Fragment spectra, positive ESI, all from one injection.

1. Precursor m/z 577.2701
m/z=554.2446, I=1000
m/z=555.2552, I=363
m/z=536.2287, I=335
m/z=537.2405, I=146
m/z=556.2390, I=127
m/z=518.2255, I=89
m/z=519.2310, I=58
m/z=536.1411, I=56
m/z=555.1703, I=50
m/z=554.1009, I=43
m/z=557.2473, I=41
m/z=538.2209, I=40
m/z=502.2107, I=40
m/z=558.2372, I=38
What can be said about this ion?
Ion formula probably C29H46KO9+. This ion alone may not settle the call. Much of the strong signal is not assigned to this ion. It comes off at 4.2 min.

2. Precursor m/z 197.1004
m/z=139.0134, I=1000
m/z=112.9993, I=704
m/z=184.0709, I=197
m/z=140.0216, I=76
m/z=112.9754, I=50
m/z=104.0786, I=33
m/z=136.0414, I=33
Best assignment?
Ion formula probably C6H14N4NaO2+. This ion alone may not settle the call. Much of the strong signal is not assigned to this ion. It comes off at 0.2 min.

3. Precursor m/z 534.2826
m/z=148.0033, I=1000
m/z=484.2477, I=245
m/z=485.2484, I=144
m/z=184.0730, I=138 C10H11NNaO+
m/z=502.2589, I=69 C26H41NNaO5S+ (CH4O lost)
m/z=381.3110, I=52 C25H42NaO+
m/z=225.1660, I=49
m/z=149.9908, I=47
m/z=255.2155, I=47 C16H31S+
m/z=143.0882, I=43 C8H15S+
m/z=189.1664, I=42 C11H25S+
m/z=480.2686, I=41
m/z=363.3058, I=40
m/z=377.2191, I=39
Which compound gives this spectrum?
Ion formula probably C27H45NNaO6S+. Estimated probability 0.84. It comes off at 5.2 min.

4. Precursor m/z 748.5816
m/z=310.3098, I=1000 C20H40NO+
m/z=184.0715, I=922 C5H15NO4P+
m/z=341.3032, I=280 C21H41O3+
m/z=311.3152, I=252
m/z=185.0764, I=118
m/z=328.3066, I=85
m/z=200.9438, I=82
m/z=342.3116, I=71
m/z=158.9644, I=68
m/z=311.2521, I=58
m/z=437.1989, I=57
m/z=310.2339, I=54
m/z=546.5045, I=54
m/z=270.9712, I=53
Which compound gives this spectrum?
Ion C41H83NO8P+, likely [M+H]+ of C41H82NO8P; structure open. Estimated probability 0.95. It comes off at 7.7 min.
Possible structures for C41H82NO8P [M+H]+ (probability): LPE-N (FA)36:0|LPE-N (FA 18:0)18:0, CCCCCCCCCCCCCCCCCC(=O)NCCOP(=O)(O)OCC(O)COC(=O)CCCCCCCCCCCCCCCCC (0.22); CCCCCCCCCCCCCCCCCC(=O)NCCOP(=O)(O)OCC(COCCCCCCCCCCCCCCCC)OC(C)=O (0.03); not listed (0.75)

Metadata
Source given for the study: animalia
MS platform: maXis
Preparation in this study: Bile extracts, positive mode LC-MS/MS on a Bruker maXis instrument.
Run details: material: bile; method: positive mode LC-MS/MS, maXis
Study: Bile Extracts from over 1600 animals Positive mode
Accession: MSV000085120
